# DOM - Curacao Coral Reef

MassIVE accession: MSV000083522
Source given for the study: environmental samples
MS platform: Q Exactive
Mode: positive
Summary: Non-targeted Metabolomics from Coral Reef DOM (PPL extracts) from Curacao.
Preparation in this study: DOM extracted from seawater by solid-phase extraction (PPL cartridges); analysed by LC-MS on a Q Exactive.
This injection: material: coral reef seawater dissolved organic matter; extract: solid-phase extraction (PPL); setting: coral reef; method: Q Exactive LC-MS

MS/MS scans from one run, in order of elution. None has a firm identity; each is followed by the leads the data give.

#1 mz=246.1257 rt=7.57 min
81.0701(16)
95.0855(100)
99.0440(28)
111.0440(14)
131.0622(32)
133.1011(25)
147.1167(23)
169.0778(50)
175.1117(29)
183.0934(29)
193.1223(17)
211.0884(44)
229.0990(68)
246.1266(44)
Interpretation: Best ion formula, uncertain: C12H21ClNO2+. Estimated probability 0.66.
Annotated peaks: 81.0701 C6H9+ (loss of C6H12ClNO2); 95.0855 C7H11+ (loss of C5H10ClNO2); 99.0440 C5H7O2+ (loss of C7H14ClN); 111.0440 C6H7O2+ (loss of C6H14ClN); 131.0622 C7H12Cl+ (loss of C5H9NO2); 133.1011 C10H13+ (loss of C2H8ClNO2); 147.1167 C11H15+ (loss of CH6ClNO2); 169.0778 C10H14Cl+ (loss of C2H7NO2); 183.0934 C11H16Cl+ (loss of CH5NO2); 211.0884 C12H16ClO+ (loss of H2O + NH3); 229.0990 C12H18ClO2+ (loss of NH3); 246.1266 C12H21ClNO2+ precursor

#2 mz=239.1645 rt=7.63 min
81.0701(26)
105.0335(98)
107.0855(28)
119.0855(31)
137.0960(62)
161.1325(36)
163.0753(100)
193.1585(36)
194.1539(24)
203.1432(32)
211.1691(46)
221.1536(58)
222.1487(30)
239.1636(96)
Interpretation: Likely formula C14H22O3 ([M+H]+, ion C14H23O3+). Estimated probability 0.73.
Annotated peaks: 81.0701 C6H9+ (loss of C8H14O3); 105.0335 C7H5O+ (loss of C7H18O2); 107.0855 C8H11+ (loss of C6H12O3); 119.0855 C9H11+ (loss of C5H12O3); 137.0960 C9H13O+ (loss of C5H10O2); 161.1325 C12H17+ (loss of C2H6O3); 193.1585 C13H21O+ (loss of CH2O2); 203.1432 C14H19O+ (loss of 2 H2O); 211.1691 C13H23O2+ (loss of CO); 221.1536 C14H21O2+ (loss of H2O); 239.1636 C14H23O3+ precursor

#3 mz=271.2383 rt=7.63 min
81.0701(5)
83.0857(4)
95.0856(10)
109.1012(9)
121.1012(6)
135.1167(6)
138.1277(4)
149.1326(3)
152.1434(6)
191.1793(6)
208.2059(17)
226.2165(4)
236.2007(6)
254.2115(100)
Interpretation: [M+H]+ of C15H30N2O2; a weak lead is pentadecanediamide, NC(=O)CCCCCCCCCCCCCC(N)=O or something close to it. Class: Fatty Acyls. Estimated probability 0.50.
Candidates for C15H30N2O2 [M+H]+, with the chance of each: pentadecanediamide, NC(=O)CCCCCCCCCCCCCC(N)=O: 0.39; other: 0.61
Annotated peaks: 81.0701 C6H9+ (loss of C9H22N2O2); 83.0857 C6H11+ (loss of C9H20N2O2); 95.0856 C7H11+ (loss of C8H20N2O2); 109.1012 C8H13+ (loss of C7H18N2O2); 135.1167 C10H15+ (loss of C5H16N2O2); 152.1434 C10H18N+ (loss of C5H13NO2); 191.1793 C14H23+ (loss of CH8N2O2); 208.2059 C14H26N+ (loss of CH5NO2); 236.2007 C15H26NO+ (loss of H2O + NH3); 254.2115 C15H28NO2+ (loss of NH3)
